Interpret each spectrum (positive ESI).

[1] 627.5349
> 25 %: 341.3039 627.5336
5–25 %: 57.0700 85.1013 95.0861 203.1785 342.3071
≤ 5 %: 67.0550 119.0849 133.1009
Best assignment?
Best ion formula, uncertain: C41H71O4+. Confidence 0.59.
Assigned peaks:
57.0700: C4H9+
67.0550: C5H7+
85.1013: C6H13+
95.0861: C7H11+
119.0849: C9H11+
133.1009: C10H13+
203.1785: C15H23+
341.3039: C21H41O3+
627.5336: precursor

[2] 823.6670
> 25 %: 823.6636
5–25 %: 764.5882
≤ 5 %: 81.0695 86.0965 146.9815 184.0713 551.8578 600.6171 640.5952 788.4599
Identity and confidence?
C46H93N2NaO6P+; most likely C46H93N2O6P as [M+Na]+. No structure assigned. Confidence 0.85.
Assigned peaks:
81.0695: C6H9+
86.0965: C5H12N+
146.9815: C2H5NaO4P+
764.5882: C43H84NNaO6P+ (loss of C3H9N)
823.6636: precursor

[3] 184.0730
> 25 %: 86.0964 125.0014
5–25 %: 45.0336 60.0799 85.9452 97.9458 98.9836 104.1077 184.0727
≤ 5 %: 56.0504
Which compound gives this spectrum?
Best ion formula, uncertain: C5H15NO4P+. The call may need more than this one scan. Confidence 0.84.
Assigned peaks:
45.0336: C2H5O+
60.0799: C3H10N+
86.0964: C5H12N+ (loss of H3PO4)
98.9836: H4O4P+ (loss of C5H11N)
104.1077: C5H14NO+ (loss of HPO3)
184.0727: precursor

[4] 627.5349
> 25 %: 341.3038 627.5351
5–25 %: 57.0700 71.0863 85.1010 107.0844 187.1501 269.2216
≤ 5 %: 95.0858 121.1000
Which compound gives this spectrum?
Best ion formula, uncertain: C41H71O4+. Class: Glycerolipids. Confidence 0.80.
Assigned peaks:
57.0700: C4H9+
71.0863: C5H11+
85.1010: C6H13+
95.0858: C7H11+
107.0844: C8H11+
121.1000: C9H13+
341.3038: C21H41O3+
627.5351: precursor

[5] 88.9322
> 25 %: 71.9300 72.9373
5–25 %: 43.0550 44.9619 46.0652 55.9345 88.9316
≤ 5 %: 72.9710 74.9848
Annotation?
Reads as inorganic or metal-containing ion. Confidence 0.80.

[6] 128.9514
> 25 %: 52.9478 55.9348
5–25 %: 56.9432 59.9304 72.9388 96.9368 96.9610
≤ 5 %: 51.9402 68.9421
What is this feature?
Reads as inorganic or metal-containing ion. Confidence 0.80.

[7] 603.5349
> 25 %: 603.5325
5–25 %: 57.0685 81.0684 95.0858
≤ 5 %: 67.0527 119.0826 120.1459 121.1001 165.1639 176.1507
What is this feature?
The ion is C39H71O4+.

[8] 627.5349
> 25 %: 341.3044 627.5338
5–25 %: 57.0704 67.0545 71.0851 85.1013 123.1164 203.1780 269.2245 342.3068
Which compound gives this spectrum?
Best ion formula, uncertain: C41H71O4+. Confidence 0.51.
Assigned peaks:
57.0704: C4H9+
67.0545: C5H7+
71.0851: C5H11+
85.1013: C6H13+
123.1164: C9H15+
203.1780: C15H23+
269.2245: C20H29+
341.3044: C21H41O3+
627.5338: precursor

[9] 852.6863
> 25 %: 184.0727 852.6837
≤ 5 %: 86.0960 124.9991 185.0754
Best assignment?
C50H95NO7P+; most likely C50H94NO7P as [M+H]+. No structure assigned. Confidence 0.88.
Assigned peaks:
184.0727: C5H15NO4P+
852.6837: precursor

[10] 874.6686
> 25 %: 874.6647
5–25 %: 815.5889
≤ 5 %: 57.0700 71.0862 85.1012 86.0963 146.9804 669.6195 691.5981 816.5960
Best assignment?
Small ions: 86.0963 C5H12N+, 85.1012 C6H13+, 57.0700 C4H9+. Possible markers: 86.0963 (leucine or isoleucine immonium).

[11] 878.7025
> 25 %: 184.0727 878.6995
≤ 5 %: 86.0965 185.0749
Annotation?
C52H97NO7P+; most likely C52H96NO7P as [M+H]+. No structure assigned. Confidence 0.87.
Assigned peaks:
184.0727: C5H15NO4P+
878.6995: precursor

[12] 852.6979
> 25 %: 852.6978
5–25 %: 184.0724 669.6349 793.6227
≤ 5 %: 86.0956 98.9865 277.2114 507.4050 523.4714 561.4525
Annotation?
Losses from the precursor: C3H9N to 793.6227. Small ions: 86.0956 C5H12N+.

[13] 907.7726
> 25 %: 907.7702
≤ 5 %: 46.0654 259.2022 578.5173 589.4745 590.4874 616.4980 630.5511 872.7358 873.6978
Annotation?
Losses from the precursor: H2O + NH3 to 872.7358. Small ions: 46.0654 C2H8N+.

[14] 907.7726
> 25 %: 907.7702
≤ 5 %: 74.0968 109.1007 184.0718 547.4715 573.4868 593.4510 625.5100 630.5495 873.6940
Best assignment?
Small ions: 109.1007 C8H13+, 74.0968 C4H12N+.

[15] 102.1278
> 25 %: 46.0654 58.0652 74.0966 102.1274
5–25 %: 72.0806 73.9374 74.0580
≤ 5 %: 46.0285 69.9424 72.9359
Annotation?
[M+H]+ of C6H15N, probably Triethylamine, CCN(CC)CC. Confidence 0.80.
Assigned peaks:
46.0654: C2H8N+ (loss of C4H8)
58.0652: C3H8N+ (loss of C3H8)
72.0806: C4H10N+ (loss of C2H6)
74.0966: C4H12N+ (loss of C2H4)
102.1274: precursor
Possible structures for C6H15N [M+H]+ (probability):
0.80 Triethylamine, CCN(CC)CC
0.20 none of these

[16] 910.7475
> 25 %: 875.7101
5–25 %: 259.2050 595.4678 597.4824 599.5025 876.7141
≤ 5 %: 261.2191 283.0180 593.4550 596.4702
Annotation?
Best ion formula, uncertain: C57H100NO7+.
Assigned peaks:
259.2050: C18H27O+
599.5025: C39H67O4+
875.7101: C57H95O6+ (loss of H2O + NH3)

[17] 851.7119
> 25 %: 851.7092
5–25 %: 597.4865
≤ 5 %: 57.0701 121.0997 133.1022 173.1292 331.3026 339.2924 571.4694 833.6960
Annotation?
Best ion formula, uncertain: C55H95O6+.
Assigned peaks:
57.0701: C4H9+
571.4694: C37H63O4+
597.4865: C39H65O4+
851.7092: precursor

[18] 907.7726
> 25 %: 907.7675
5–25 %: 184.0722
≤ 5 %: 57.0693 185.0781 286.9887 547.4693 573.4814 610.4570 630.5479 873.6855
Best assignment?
Small ions: 57.0693 C4H9+.

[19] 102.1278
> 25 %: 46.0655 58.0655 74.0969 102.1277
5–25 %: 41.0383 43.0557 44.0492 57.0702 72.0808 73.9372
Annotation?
[M+H]+ of C6H15N, probably Triethylamine, CCN(CC)CC. Class: Organonitrogen compounds. Confidence 0.80.
Assigned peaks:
41.0383: C3H5+ (loss of C3H11N)
44.0492: C2H6N+ (loss of C4H10)
46.0655: C2H8N+ (loss of C4H8)
57.0702: C4H9+ (loss of C2H7N)
58.0655: C3H8N+ (loss of C3H8)
72.0808: C4H10N+ (loss of C2H6)
74.0969: C4H12N+ (loss of C2H4)
102.1277: precursor
Possible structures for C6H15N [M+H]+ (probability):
0.80 Triethylamine, CCN(CC)CC
0.20 none of these

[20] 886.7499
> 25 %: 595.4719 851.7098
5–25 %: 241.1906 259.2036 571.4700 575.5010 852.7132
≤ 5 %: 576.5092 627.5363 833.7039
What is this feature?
Best ion formula, uncertain: C55H100NO7+.
Assigned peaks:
571.4700: C37H63O4+
575.5010: C37H67O4+
851.7098: C55H95O6+ (loss of H2O + NH3)

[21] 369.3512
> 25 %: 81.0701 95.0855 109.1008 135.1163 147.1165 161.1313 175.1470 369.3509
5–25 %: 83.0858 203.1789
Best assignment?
[M+H-H2O]+ of C27H46O; best candidate, uncertain: Cholesterol, CC(C)CCCC(C)C1CCC2C3CC=C4CC(O)CCC4(C)C3CCC12C. Confidence 0.59.
Assigned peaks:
81.0701: C6H9+
83.0858: C6H11+
95.0855: C7H11+
109.1008: C8H13+
135.1163: C10H15+
147.1165: C11H15+
161.1313: C12H17+
175.1470: C13H19+
203.1789: C15H23+
369.3509: precursor
Possible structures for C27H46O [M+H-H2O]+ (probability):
0.59 Cholesterol, CC(C)CCCC(C)C1CCC2C3CC=C4CC(O)CCC4(C)C3CCC12C
0.41 none of these

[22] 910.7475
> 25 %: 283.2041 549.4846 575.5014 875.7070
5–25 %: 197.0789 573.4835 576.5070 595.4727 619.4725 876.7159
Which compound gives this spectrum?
Losses from the precursor: H2O + NH3 to 875.7070.

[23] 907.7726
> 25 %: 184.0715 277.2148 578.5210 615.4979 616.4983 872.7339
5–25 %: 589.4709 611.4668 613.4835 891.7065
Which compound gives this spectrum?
Losses from the precursor: H2O + NH3 to 872.7339.

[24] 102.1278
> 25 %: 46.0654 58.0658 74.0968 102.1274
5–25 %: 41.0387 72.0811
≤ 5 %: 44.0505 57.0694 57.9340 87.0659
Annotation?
[M+H]+ of C6H15N, probably Triethylamine, CCN(CC)CC. Confidence 0.80.
Assigned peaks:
41.0387: C3H5+ (loss of C3H11N)
46.0654: C2H8N+ (loss of C4H8)
58.0658: C3H8N+ (loss of C3H8)
72.0811: C4H10N+ (loss of C2H6)
74.0968: C4H12N+ (loss of C2H4)
102.1274: precursor
Possible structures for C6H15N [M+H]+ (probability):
0.80 Triethylamine, CCN(CC)CC
0.20 none of these

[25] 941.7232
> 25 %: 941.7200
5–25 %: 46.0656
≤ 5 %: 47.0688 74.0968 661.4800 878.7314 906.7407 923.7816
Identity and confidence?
Small ions: 74.0968 C4H12N+, 46.0656 C2H8N+.

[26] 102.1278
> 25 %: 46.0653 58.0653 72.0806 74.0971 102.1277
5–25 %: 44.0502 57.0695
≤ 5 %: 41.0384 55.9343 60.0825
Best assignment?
[M+H]+ of C6H15N, probably Triethylamine, CCN(CC)CC. Class: Organonitrogen compounds. Confidence 0.80.
Assigned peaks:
41.0384: C3H5+ (loss of C3H11N)
44.0502: C2H6N+ (loss of C4H10)
46.0653: C2H8N+ (loss of C4H8)
57.0695: C4H9+ (loss of C2H7N)
58.0653: C3H8N+ (loss of C3H8)
72.0806: C4H10N+ (loss of C2H6)
74.0971: C4H12N+ (loss of C2H4)
102.1277: precursor
Possible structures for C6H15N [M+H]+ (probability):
0.80 Triethylamine, CCN(CC)CC
0.20 none of these

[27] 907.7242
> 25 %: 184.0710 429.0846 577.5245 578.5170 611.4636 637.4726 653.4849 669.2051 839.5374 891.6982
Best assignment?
Best ion formula, uncertain: C53H100N2O7P+.

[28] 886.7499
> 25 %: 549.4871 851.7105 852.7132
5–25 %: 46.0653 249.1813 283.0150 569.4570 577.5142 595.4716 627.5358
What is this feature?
Best ion formula, uncertain: C55H100NO7+. The call may need more than this one scan. Confidence 0.64.
Assigned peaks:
549.4871: C35H65O4+
569.4570: C37H61O4+
627.5358: C41H71O4+
851.7105: C55H95O6+ (loss of H2O + NH3)

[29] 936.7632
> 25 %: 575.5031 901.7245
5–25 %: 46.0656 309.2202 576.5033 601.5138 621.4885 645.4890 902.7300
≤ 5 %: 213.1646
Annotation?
Losses from the precursor: H2O + NH3 to 901.7245. Small ions: 46.0656 C2H8N+.

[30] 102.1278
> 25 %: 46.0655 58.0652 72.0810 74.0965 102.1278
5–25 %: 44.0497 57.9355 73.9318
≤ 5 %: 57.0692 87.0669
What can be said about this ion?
[M+H]+ of C6H15N, probably Triethylamine, CCN(CC)CC. Class: Organonitrogen compounds. Confidence 0.80.
Assigned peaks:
44.0497: C2H6N+ (loss of C4H10)
46.0655: C2H8N+ (loss of C4H8)
57.0692: C4H9+ (loss of C2H7N)
58.0652: C3H8N+ (loss of C3H8)
72.0810: C4H10N+ (loss of C2H6)
74.0965: C4H12N+ (loss of C2H4)
102.1278: precursor
Possible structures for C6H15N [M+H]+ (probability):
0.80 Triethylamine, CCN(CC)CC
0.20 none of these

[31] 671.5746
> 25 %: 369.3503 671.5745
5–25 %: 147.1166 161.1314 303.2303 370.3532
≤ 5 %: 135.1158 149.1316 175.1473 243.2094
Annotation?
A weak lead: CE 20:5, C47H74O2, [M+H]+. Confidence 0.56.
Assigned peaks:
135.1158: C10H15+
147.1166: C11H15+
149.1316: C11H17+
161.1314: C12H17+
175.1473: C13H19+
243.2094: C18H27+
303.2303: C20H31O2+
369.3503: C27H45+
671.5745: precursor

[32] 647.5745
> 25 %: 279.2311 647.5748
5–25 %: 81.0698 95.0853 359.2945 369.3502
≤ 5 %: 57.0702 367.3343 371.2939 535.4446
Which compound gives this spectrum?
Best ion formula, uncertain: C45H75O2+. Confidence 0.71.
Assigned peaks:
57.0702: C4H9+
81.0698: C6H9+
95.0853: C7H11+
279.2311: C18H31O2+
359.2945: C24H39O2+
367.3343: C27H43+
369.3502: C27H45+
371.2939: C25H39O2+
647.5748: precursor

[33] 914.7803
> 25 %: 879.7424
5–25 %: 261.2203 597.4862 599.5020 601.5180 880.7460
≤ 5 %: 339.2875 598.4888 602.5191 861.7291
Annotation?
Best ion formula, uncertain: C57H104NO7+.
Assigned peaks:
261.2203: C18H29O+
597.4862: C39H65O4+
599.5020: C39H67O4+
601.5180: C39H69O4+
879.7424: C57H99O6+ (loss of H2O + NH3)

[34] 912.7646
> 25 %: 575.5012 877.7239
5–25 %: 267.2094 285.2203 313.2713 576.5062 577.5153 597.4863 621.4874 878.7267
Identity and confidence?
Best ion formula, uncertain: C57H102NO7+.
Assigned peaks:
267.2094: C20H27+
285.2203: C20H29O+
575.5012: C37H67O4+
577.5153: C37H69O4+
597.4863: C39H65O4+
877.7239: C57H97O6+ (loss of H2O + NH3)

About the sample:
Source: Homo sapiens
Mass spectrometer: 6545 Q-TOF LC/MS
Project: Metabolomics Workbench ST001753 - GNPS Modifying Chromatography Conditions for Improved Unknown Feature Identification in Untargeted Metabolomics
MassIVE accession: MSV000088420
